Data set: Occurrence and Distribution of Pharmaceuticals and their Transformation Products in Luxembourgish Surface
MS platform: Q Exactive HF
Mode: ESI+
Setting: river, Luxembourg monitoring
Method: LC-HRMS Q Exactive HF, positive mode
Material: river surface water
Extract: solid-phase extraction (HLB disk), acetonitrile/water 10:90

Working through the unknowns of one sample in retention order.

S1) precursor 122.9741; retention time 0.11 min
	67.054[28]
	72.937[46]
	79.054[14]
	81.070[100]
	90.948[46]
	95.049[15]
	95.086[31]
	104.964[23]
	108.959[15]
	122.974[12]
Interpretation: Precursor loses H2O to 104.964, CH4O to 90.948.

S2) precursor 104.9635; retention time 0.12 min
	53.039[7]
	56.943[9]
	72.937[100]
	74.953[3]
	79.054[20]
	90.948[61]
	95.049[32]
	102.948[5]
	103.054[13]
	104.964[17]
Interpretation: Likely iron adduct ion: FeCH5O2+.

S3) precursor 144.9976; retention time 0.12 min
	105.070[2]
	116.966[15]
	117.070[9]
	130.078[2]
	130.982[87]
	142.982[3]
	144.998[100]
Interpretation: Likely inorganic or metal-containing ion.

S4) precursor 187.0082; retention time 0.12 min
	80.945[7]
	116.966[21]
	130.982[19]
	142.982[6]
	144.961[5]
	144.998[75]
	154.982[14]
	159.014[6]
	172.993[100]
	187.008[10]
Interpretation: Precursor loses CH4O to 154.982, C2H2O to 144.998.

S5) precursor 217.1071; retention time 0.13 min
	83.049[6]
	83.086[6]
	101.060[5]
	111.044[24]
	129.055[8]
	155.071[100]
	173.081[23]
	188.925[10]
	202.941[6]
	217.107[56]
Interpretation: C10H17O5+; most likely C10H16O5 as [M+H]+. No structure assigned.
Annotated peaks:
- 217.107 = C10H17O5+ (precursor)
- 173.081 = C8H13O4+ loss of C2H4O
- 155.071 = C8H11O3+ loss of C2H6O2
- 129.055 = C6H9O3+ loss of C4H8O2
- 111.044 = C6H7O2+ loss of C4H10O3
- 101.060 = C5H9O2+ loss of C5H8O3
- 83.086 = C6H11+ loss of C4H6O5
- 83.049 = C5H7O+ loss of C5H10O4
Possible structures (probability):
- Lactone G (AA-DEG), O=C1CCCCC(=O)OCCOCCO1 as [M+H]+: 21%
- bis(2-hydroxyethyl) hexanedioate, O=C(CCCCC(=O)OCCO)OCCO as [M+H-H2O]+: 6%
- something else: 73%

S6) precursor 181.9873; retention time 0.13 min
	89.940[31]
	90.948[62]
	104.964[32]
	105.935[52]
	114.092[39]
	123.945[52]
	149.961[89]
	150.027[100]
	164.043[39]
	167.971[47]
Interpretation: Likely iron adduct ion: FeC3H10O5+.

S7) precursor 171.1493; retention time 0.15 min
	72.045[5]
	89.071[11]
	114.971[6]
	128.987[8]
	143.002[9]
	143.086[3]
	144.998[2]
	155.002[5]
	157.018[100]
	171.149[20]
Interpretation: Ion formula probably C9H19N2O+. Some main peaks are unassigned, so the spectrum may be mixed.

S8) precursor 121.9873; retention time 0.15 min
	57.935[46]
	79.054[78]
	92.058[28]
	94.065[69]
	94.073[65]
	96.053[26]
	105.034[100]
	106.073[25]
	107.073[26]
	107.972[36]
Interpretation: No confident match or formula.

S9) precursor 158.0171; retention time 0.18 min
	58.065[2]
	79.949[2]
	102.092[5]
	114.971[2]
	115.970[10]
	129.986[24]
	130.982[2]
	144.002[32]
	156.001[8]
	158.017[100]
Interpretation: Likely metal adduct ion.

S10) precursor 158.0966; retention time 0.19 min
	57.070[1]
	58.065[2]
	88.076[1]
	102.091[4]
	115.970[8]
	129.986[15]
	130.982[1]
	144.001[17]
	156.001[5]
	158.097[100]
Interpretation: No annotation.

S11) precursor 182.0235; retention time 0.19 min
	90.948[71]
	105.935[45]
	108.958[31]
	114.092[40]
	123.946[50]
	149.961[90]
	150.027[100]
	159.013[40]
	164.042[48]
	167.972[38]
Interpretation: Likely iron adduct ion: FeC4H14O4+.

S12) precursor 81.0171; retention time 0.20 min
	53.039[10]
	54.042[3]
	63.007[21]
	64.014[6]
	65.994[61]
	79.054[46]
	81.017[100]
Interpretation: Precursor loses H2O to 63.007.

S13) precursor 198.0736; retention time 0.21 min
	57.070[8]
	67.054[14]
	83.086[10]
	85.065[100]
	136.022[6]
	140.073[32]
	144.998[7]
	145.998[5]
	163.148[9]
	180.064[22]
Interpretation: Ion formula probably C7H13NNaO4+.
Annotated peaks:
- 180.064 = C7H11NNaO3+ loss of H2O
- 85.065 = C5H9O+ loss of C2H4NNaO3
- 83.086 = C6H11+ loss of CH2NNaO4
- 67.054 = C5H7+ loss of C2H6NNaO4
- 57.070 = C4H9+ loss of C3H4NNaO4

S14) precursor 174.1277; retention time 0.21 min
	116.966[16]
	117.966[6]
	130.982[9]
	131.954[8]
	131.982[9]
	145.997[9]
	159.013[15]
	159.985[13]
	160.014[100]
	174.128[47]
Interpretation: Ion formula probably C12H16N+. This ion alone may not settle the call. Some main peaks are unassigned, so the spectrum may be mixed.

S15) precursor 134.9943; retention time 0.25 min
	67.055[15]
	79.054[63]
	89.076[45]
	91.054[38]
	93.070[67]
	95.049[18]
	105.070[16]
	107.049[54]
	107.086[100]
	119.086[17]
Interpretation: No confident match or formula.

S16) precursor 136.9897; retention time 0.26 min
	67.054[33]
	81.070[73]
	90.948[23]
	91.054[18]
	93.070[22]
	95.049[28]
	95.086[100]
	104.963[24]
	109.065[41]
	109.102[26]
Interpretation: Precursor loses CH4O to 104.963, C2H6O to 90.948.

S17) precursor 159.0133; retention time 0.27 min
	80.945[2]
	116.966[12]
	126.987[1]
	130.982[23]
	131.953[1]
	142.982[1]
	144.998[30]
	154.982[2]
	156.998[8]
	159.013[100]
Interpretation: Precursor loses C2H4 to 130.982, C3H6 to 116.966.

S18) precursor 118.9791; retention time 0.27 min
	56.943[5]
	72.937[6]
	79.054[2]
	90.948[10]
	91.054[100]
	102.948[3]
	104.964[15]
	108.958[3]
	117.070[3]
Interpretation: Precursor loses C2H4 to 90.948.

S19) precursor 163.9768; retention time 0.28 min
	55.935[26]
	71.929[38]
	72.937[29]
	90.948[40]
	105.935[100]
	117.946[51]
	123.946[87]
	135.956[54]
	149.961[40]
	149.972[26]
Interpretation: Likely inorganic or metal-containing ion.

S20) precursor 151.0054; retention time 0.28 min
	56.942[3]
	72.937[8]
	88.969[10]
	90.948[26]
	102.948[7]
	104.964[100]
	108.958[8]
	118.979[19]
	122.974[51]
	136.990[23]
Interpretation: Likely inorganic or metal-containing ion.

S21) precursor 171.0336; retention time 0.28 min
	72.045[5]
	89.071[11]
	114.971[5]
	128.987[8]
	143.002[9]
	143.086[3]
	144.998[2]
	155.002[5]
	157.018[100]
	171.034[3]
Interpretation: Likely calcium adduct ion: CaC7H10NNa+.

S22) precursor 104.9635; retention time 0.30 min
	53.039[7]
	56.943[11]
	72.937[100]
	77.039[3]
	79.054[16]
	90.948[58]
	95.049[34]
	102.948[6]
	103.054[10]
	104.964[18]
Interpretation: Likely iron adduct ion: FeCH5O2+.

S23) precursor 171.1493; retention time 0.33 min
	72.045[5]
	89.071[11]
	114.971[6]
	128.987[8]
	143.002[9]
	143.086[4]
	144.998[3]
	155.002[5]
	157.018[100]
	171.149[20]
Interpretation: Ion formula probably C9H19N2O+. Some main peaks are unassigned, so the spectrum may be mixed.

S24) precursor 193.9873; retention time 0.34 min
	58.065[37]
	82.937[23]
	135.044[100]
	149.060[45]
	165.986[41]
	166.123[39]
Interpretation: No annotation.

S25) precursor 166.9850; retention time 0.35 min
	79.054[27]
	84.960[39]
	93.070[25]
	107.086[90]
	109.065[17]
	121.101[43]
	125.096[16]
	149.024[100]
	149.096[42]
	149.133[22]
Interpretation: Unknown.

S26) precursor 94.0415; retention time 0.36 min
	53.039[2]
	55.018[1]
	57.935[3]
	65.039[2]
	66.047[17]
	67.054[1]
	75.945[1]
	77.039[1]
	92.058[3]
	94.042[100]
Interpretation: Precursor loses CO to 66.047. Low-mass fragments fit 77.039 C6H5+, 65.039 C5H5+, 55.018 C3H3O+, 53.039 C4H5+.

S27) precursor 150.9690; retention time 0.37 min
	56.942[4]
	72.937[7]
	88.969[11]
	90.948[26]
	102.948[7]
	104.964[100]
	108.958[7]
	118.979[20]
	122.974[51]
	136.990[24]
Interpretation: Likely inorganic or metal-containing ion.

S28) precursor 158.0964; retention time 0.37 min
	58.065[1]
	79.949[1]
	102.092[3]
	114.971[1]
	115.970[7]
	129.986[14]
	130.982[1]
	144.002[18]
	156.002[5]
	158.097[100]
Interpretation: Unknown.

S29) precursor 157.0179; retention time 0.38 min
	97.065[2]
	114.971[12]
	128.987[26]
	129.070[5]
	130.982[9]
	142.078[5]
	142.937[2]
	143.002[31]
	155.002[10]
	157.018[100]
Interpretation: Precursor loses C2H4 to 128.987, C3H6 to 114.971.

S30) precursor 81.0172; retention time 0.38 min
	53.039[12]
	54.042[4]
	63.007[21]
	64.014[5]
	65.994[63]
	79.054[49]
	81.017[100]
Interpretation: Precursor loses H2O to 63.007.
